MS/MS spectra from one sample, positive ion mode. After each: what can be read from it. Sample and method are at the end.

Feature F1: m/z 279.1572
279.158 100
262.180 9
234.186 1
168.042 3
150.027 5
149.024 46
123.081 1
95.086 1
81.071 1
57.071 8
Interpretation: Ion C14H24NaO4+, likely [M+Na]+ of C14H24O4; structure open. Retention 703 s.

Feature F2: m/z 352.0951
352.095 100 C18H19KNO4+ (precursor)
294.911 2
294.112 3
261.092 4 C18H13O2+ loss of H6KNO2
188.071 7
167.071 2 C9H11O3+ loss of C9H8KNO
159.092 2
146.060 3 C9H8NO+
107.050 17 C7H7O+ hydroxybenzyl
79.055 2 C6H7+
Interpretation: [M+K]+ of C18H19NO4, probably feruloyltyramine, COc1cc(C=CC(=O)NCCc2ccc(O)cc2)ccc1O. Another ion of the same compound would help confirm this. Estimated probability 0.75. Retention 704 s.

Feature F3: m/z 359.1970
315.143 32
314.139 72
256.227 7
205.071 7
178.058 17
177.055 100 C10H9O3+ loss of C10H18N2O
145.029 36 C9H5O2+
137.060 7 C8H9O2+
121.065 38 C8H9O+
109.029 5 C6H5O2+
Interpretation: Ion C20H27N2O4+, likely [M+NH4]+ of C20H23NO4; structure open. This scan alone may not settle the call. Estimated probability 0.79. Retention 704 s.

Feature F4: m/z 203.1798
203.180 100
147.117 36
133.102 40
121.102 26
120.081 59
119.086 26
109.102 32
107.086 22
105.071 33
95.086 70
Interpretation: Losses from the precursor: C4H8 to 147.117. By mass alone: 147.117 C11H15+, 133.102 C10H13+, 121.102 C9H13+, 119.086 C9H11+, 109.102 C8H13+, 107.086 C8H11+, 105.071 C8H9+, 95.086 C7H11+. No confident formula. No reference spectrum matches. Retention 705 s.

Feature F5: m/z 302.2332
271.098 74
267.195 38
257.174 47
239.165 65 C14H23O3+ loss of C2H9NO
239.071 73
211.076 100
165.071 38
95.086 80 C7H11+
81.071 76 C6H9+
67.055 58 C5H7+
Interpretation: Ion formula probably C16H32NO4+. Estimated probability 0.59. Retention 706 s.

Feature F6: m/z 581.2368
581.238 100 C30H38NaO10+ (precursor)
425.240 1
384.155 4
369.132 1 C19H22NaO6+
312.156 1
203.181 1
177.055 1
160.046 2
159.042 18 C8H8NaO2+
111.042 2 C4H8NaO2+
Interpretation: [M+Na]+ of C30H38O10; best candidate, uncertain: COc1cc(CC(CO)C(CO)Cc2ccc(OC(CO)C(O)c3ccc(O)c(OC)c3)c(OC)c2)ccc1O. Likely class: Dibenzylbutane lignans. Estimated probability 0.51. Retention 707 s.
Possible structures for C30H38O10 [M+Na]+ (probability): COc1cc(CC(CO)C(CO)Cc2ccc(OC(CO)C(O)c3ccc(O)c(OC)c3)c(OC)c2)ccc1O: 0.51; something else: 0.49

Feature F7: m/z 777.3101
777.311 100 C40H50NaO14+ (precursor)
398.168 2
397.163 14 C21H26NaO6+
384.154 3
356.125 4
213.092 5 C14H13O2+
175.037 17 C8H8NaO3+
160.046 4
159.042 33 C8H8NaO2+
107.050 54 C7H7O+
Interpretation: Ion formula probably C40H50NaO14+. Estimated probability 0.59. Retention 707 s.
Possible structures for C40H50O14 [M+Na]+ (probability): COc1cc(C(O)C(CO)Oc2ccc(CC(CO)C(CO)Cc3ccc(OC(CO)C(O)c4ccc(O)c(OC)c4)c(OC)c3)cc2OC)ccc1O: 0.06; COc1cc(CC(CO)C(CO)Cc2ccc(OC(CO)C(O)c3ccc(OC(CO)C(O)c4ccc(O)c(OC)c4)c(OC)c3)c(OC)c2)ccc1O (in silico): 0.05; COc1cc(CC(O)(CO)C(CO)Cc2ccc(O)c(OCOc3ccc(CC(CO)C(O)(CO)Cc4ccc(O)c(OC)c4)cc3OC)c2)ccc1O: 0.04; something else: 0.85

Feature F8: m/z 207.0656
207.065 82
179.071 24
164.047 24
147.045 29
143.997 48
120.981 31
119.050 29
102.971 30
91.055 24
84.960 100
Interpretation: The ion is C11H11O4+. Retention 708 s.

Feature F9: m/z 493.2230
475.215 7 C29H31O6+ loss of H2O
351.160 7 C22H23O4+ loss of C7H10O3
287.129 23 C17H19O4+
163.076 13 C10H11O2+
161.060 7 C10H9O2+
151.076 20 C9H11O2+
138.064 7
137.060 100 C8H9O2+
131.050 7 C9H7O+
121.066 8 C8H9O+
Interpretation: Ion formula probably C29H33O7+. Estimated probability 0.81. Retention 708 s.

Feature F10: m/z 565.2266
565.229 100 C26H38NaO12+ (precursor)
339.122 10 C18H20NaO5+
337.109 9
167.071 9 C9H11O3+
162.212 5
151.041 6
137.060 49 C8H9O2+
118.153 6
107.050 11 C7H7O+
85.029 5 C4H5O2+
Interpretation: Ion formula probably C26H38NaO12+. Estimated probability 0.81. Retention 709 s.

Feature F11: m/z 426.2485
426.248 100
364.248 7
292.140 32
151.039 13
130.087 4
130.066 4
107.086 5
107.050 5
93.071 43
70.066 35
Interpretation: Tentative formulas, best first: C22H36NO7+ (77% of fragment height). Under C22H36NO7+: assigned ions: 292.140 C12H22NO7+, 151.039 C8H7O3+, 130.087 C6H12NO2+, 130.066 C9H8N+, 107.086 C8H11+, 107.050 C7H7O+, 93.071 C7H9+, 70.066 C4H8N+. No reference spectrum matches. Retention 709 s.

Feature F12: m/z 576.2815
493.225 20 C29H33O7+ loss of CH9NO3
381.169 10
369.171 10 C22H25O5+
175.076 12 C11H11O2+
164.069 12
163.076 18 C10H11O2+
161.060 10 C10H9O2+
151.076 17 C9H11O2+
137.060 100 C8H9O2+
131.050 11 C9H7O+
Interpretation: [M+NH4]+ of C30H38O10; a weak lead is COc1cc(CC(CO)C(CO)Cc2ccc(OC(CO)C(O)c3ccc(O)c(OC)c3)c(OC)c2)ccc1O or something close to it. Likely class: Dibenzylbutane lignans. Estimated probability 0.52. Retention 709 s.
Possible structures for C30H38O10 [M+NH4]+ (probability): COc1cc(CC(CO)C(CO)Cc2ccc(OC(CO)C(O)c3ccc(O)c(OC)c3)c(OC)c2)ccc1O: 0.33; something else: 0.67

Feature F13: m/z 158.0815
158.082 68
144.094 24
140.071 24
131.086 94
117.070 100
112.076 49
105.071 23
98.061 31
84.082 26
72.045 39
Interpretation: Ion C7H12NO3+, likely [M+H]+ of C7H11NO3; structure open. Retention 709 s.

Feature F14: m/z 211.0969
194.082 37
149.060 100 C9H9O2+ loss of C2H6O2
135.117 62
109.102 82 C8H13+ loss of C3H2O4
107.086 45 C8H11+ loss of C3H4O4
105.034 96 C7H5O+ loss of C4H10O3
98.061 43
95.086 46 C7H11+ loss of C4H4O4
91.055 32 C7H7+ loss of C4H8O4
81.071 34 C6H9+ loss of C5H6O4
Interpretation: [M+H]+ of C11H14O4; best candidate, uncertain: 2-(2-Hydroxyethoxy)ethyl benzoate, O=C(OCCOCCO)c1ccccc1. Likely class: Benzene and substituted derivatives. Estimated probability 0.61. Retention 709 s.
Possible structures for C11H14O4 [M+H]+ (probability): 2-(2-Hydroxyethoxy)ethyl benzoate, O=C(OCCOCCO)c1ccccc1: 0.61; something else: 0.39

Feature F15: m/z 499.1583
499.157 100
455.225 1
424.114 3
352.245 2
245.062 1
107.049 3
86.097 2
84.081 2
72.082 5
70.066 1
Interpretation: By mass alone: 107.049 C7H7O+, 86.097 C5H12N+, 84.081 C5H10N+, 72.082 C4H10N+, 70.066 C4H8N+. Often a marker: 86.097 (leucine or isoleucine immonium), 84.081 (lysine or pipecolate immonium), 70.066 (proline immonium); isomers are possible. No confident formula. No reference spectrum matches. Retention 710 s.

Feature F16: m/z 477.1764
447.165 24
374.134 21
373.129 100 C20H21O7+ loss of C4H8O3
355.119 48 C20H19O6+ loss of C4H10O4
231.066 18 C13H11O4+
219.065 20
201.056 29 C12H9O3+
167.071 84 C9H11O3+
155.071 27 C8H11O3+
140.047 16 C7H8O3+•
Interpretation: Ion C24H29O10+, likely [M+H]+ of C24H28O10; structure open. Estimated probability 0.82. Retention 711 s.
Possible structures for C24H28O10 [M+H]+ (probability): COc1cc(C2Oc3c(OC)cc(C=CC(=O)O)cc3C2CO)cc(OC)c1OC(CO)CO (in silico): 0.13; something else: 0.87

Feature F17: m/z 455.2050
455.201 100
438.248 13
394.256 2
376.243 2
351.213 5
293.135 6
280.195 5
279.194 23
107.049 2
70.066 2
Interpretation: By mass alone: 107.049 C7H7O+, 70.066 C4H8N+. No confident formula. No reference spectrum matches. Retention 711 s.

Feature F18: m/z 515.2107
515.212 51 C22H36NaO12+ (precursor)
247.059 46 C11H12NaO5+
210.158 10
209.154 90 C13H21O2+
165.128 30 C11H17O+
151.112 11 C10H15O+
149.097 14 C10H13O+
127.039 15 C6H7O3+
107.050 100 C7H7O+
85.029 11 C4H5O2+
Interpretation: Ion C22H36NaO12+, likely [M+Na]+ of C22H36O12; structure open. This scan alone may not settle the call. Estimated probability 0.92. Retention 711 s.

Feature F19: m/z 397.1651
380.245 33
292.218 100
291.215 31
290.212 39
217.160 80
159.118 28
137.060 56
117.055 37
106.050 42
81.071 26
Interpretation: By mass alone: 159.118 C12H15+, 117.055 C5H9O3+, 106.050 C3H8NO3+, 81.071 C6H9+. No confident formula. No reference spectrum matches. Retention 711 s.

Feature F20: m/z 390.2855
390.286 3 C20H40NO6+ (precursor)
309.207 3
279.159 3
167.034 14 C8H7O4+
149.024 100 C8H5O3+
137.060 3
107.050 2
71.086 12 C5H11+
70.066 6
57.071 7 C4H9+
Interpretation: Ion formula probably C20H40NO6+. The call may need more than this one scan. Estimated probability 0.75. Retention 712 s.

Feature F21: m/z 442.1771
442.177 100 C26H24N3O4+ (precursor)
399.195 6
398.186 22
380.277 7
203.053 5
147.044 21 C9H7O2+
137.060 5 C8H9O2+
107.049 9 C7H7O+
84.082 9 C5H10N+
70.066 4 C4H8N+
Interpretation: Ion formula probably C26H24N3O4+. Estimated probability 0.73. Retention 713 s.

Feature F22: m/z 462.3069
462.307 35 C23H44NO8+ (precursor)
275.201 24
237.186 46 C15H25O2+
219.175 100 C15H23O+
167.143 38 C11H19O+
143.107 98 C8H15O2+
133.101 51 C10H13+
125.096 28 C8H13O+
95.086 23 C7H11+
81.070 32 C6H9+
Interpretation: Ion formula probably C23H44NO8+. The call may need more than this one scan. Estimated probability 0.67. Retention 714 s.

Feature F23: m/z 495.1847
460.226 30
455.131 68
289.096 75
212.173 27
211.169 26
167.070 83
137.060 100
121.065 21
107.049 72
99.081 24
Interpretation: By mass alone: 121.065 C8H9O+, 107.049 C7H7O+, 99.081 C6H11O+. No confident formula. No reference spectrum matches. Retention 716 s.

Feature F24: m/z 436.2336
361.166 100 C20H25O6+ loss of C3H9NO
239.165 62 C14H23O3+ loss of C9H11NO4
209.081 57 C11H13O4+
167.071 38 C9H11O3+
153.128 84 C10H17O+
135.117 38 C10H15+
127.039 33 C6H7O3+
95.086 48 C7H11+
93.071 40 C7H9+
85.029 37 C4H5O2+
Interpretation: Ion formula probably C23H34NO7+. Estimated probability 0.59. Retention 717 s.

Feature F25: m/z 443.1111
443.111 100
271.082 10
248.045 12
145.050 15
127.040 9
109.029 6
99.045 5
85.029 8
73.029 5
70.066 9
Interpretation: By mass alone: 145.050 C6H9O4+, 127.040 C6H7O3+, 109.029 C6H5O2+, 99.045 C5H7O2+, 85.029 C4H5O2+, 73.029 C3H5O2+, 70.066 C4H8N+. Often a marker: 70.066 (proline immonium); isomers are possible. No confident formula. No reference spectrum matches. Retention 717 s.

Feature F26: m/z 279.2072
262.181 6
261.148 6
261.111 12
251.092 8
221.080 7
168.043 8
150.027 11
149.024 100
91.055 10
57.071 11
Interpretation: Ion formula probably C16H27N2O2+. Much of the strong signal is not assigned to this ion. Retention 719 s.

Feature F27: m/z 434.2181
417.153 7
256.105 22
255.102 100 C16H15O3+ loss of C7H17NO4
209.081 25
197.097 16 C14H13O+
181.050 18 C9H9O4+
167.071 15 C9H11O3+
149.060 10 C9H9O2+
121.102 8 C9H13+
121.065 8 C8H9O+
Interpretation: Ion C23H32NO7+, likely [M+NH4]+ of C23H28O7; structure open. Estimated probability 0.82. Retention 720 s.

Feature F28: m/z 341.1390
341.140 19 C20H21O5+ (precursor)
324.218 8
324.124 12
188.071 42
161.061 9 C10H9O2+ loss of C10H12O3
146.061 15
138.063 8
137.060 100 C8H9O2+
106.050 8
95.086 7 C7H11+
Interpretation: Ion C20H21O5+, likely [M+H]+ of C20H20O5; structure open. Estimated probability 0.78. Retention 723 s.

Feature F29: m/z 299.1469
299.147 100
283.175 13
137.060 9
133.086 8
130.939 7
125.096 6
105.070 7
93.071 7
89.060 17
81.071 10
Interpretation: By mass alone: 133.086 C6H13O3+, 125.096 C8H13O+, 105.070 C8H9+, 93.071 C7H9+, 89.060 C4H9O2+, 81.071 C6H9+. Often a marker: 133.086 (polyethylene glycol unit), 89.060 (polyethylene glycol unit); isomers are possible. No confident formula. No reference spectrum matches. Retention 724 s.

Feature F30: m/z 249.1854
249.185 100 C16H25O2+ (precursor)
217.050 43
145.065 52
135.117 31 C10H15+ loss of C6H10O2
121.102 34 C9H13+ loss of C7H12O2
117.070 44 C9H9+ loss of C7H16O2
107.086 37 C8H11+ loss of C8H14O2
93.071 49 C7H9+ loss of C9H16O2
81.071 31 C6H9+ loss of C10H16O2
79.055 30 C6H7+ loss of C10H18O2
Interpretation: The ion is C16H25O2+. Estimated probability 0.99. Retention 724 s.

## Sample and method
Sample origin: Cyrtopodium glutiniferum
Instrument: Q Exactive Plus
Preparation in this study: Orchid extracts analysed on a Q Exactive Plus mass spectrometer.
Title: Cyrtopodium glutiniferum Atlantic Forest
